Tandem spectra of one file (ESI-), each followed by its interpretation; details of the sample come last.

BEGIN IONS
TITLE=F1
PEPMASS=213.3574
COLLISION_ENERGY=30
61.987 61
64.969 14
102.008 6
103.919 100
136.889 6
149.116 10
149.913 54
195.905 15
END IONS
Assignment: Likely inorganic or metal-containing ion. tR 2.5 min.

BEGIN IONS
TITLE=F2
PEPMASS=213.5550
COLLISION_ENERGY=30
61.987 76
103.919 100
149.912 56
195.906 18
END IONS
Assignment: Likely inorganic or metal-containing ion. tR 2.8 min.

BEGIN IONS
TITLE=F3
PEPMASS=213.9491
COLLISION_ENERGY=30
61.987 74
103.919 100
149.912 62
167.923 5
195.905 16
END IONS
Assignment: Likely inorganic or metal-containing ion. The spectrum may be mixed. tR 2.9 min.

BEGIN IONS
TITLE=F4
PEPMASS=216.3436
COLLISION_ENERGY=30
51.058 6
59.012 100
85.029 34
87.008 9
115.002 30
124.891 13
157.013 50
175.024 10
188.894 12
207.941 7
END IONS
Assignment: No annotation. tR 2.9 min.

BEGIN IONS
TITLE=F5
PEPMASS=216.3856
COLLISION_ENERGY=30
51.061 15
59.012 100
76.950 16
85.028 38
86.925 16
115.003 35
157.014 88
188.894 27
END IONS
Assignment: Not annotated. tR 2.9 min.

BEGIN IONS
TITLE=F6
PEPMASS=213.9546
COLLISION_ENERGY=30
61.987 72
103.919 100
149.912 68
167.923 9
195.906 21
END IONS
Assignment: Likely inorganic or metal-containing ion. tR 3.0 min.

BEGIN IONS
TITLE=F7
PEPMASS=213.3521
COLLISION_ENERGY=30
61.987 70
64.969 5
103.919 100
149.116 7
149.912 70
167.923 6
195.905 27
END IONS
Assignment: Likely inorganic or metal-containing ion. tR 3.0 min.

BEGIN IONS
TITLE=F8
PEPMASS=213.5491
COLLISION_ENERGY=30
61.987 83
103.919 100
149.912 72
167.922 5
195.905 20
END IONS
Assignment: Likely inorganic or metal-containing ion. The spectrum may be mixed. tR 3.0 min.

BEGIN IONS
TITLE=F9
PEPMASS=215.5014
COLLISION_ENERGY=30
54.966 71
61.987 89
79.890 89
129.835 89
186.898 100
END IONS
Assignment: Likely inorganic or metal-containing ion. tR 3.4 min.

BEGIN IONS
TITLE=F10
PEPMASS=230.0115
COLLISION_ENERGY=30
96.044 15 C5H6NO-
108.044 15 C6H6NO-
114.001 40 C4H4NOS-
142.032 100 C6H8NOS- (C2O4 lost)
186.022 41 C7H8NO3S- (CO2 lost)
230.013 84 C8H8NO5S- precursor
END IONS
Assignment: Tentatively O=C(O)C1CSC2(C(=O)O)CCC(=O)N12 (C8H9NO5S, [M-H]-). tR 3.5 min.
Structure candidates for C8H9NO5S [M-H]-, most likely first: O=C(O)C1CSC2(C(=O)O)CCC(=O)N12 0.54 | something else 0.46

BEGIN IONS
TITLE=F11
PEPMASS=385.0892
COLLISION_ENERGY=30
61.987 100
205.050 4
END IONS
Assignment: Ranked ion formulas (unconfirmed): C15H17N2O10-, score 0.55. tR 3.6 min.

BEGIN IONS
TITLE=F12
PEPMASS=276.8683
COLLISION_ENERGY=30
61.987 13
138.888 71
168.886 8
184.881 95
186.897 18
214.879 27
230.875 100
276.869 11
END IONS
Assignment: Likely inorganic or metal-containing ion. tR 3.7 min.

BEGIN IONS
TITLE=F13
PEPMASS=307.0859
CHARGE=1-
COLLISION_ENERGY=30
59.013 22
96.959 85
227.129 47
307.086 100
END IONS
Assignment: Neutral losses: SO3 to 227.129. Small ions: 59.013 C2H3O2-. tR 3.8 min.

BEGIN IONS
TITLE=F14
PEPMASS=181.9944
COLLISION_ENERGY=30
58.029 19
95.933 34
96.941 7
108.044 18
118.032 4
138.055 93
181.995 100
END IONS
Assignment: Best ion formula, uncertain: C4H8NO3S2-. tR 3.8 min.

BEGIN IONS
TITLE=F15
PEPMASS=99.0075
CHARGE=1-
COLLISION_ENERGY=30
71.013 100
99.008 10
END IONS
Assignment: Neutral losses: CO to 71.013. Small ions: 71.013 C3H3O2-. tR 4.3 min.

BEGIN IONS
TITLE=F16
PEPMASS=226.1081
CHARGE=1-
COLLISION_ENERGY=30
57.033 12 C3H5O-
71.013 16 C3H3O2-
73.028 6 C3H5O2-
83.013 9 C4H3O2-
85.028 12 C4H5O2-
99.008 100 C4H3O3-
111.008 41 C5H3O3-
112.987 74 C4HO4-
129.018 22 C5H5O4- (C6H11N lost)
142.998 8
173.008 26
END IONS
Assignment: The ion is C11H16NO4-. A better scan would help confirm this. tR 4.4 min.

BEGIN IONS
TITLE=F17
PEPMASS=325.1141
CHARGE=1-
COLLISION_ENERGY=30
59.013 9 C2H3O2-
117.055 100 C5H9O3-
133.050 20 C5H9O4-
147.117 5
END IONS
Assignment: Likely formula C11H20O8 ([M+HCOO]-, ion C12H21O10-). tR 4.6 min.

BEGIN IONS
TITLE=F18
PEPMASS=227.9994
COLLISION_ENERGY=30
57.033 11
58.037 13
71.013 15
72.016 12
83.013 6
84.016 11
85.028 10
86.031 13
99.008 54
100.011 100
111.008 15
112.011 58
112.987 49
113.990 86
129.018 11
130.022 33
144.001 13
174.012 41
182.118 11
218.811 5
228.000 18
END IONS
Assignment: Best ion formula, uncertain: C6H8ClO7-. What was isolated is the M+1 isotope of that ion. tR 4.7 min.

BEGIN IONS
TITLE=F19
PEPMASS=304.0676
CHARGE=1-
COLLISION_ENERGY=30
72.992 5 C2HO3-
115.002 21 C4H3O4-
158.045 5 C6H8NO4-
175.024 100 C6H7O6-
186.040 26 C7H8NO5-
END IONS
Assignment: Likely formula C11H15NO9 ([M-H]-, ion C11H14NO9-). tR 4.8 min.

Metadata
Organism or sample type: Arabidopsis thaliana
Instrument: Thermo Q Exactive HF hybrid Orbitrap
Run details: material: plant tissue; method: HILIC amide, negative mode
Dataset: Arabidopsis Nit1 knockout metabolomics
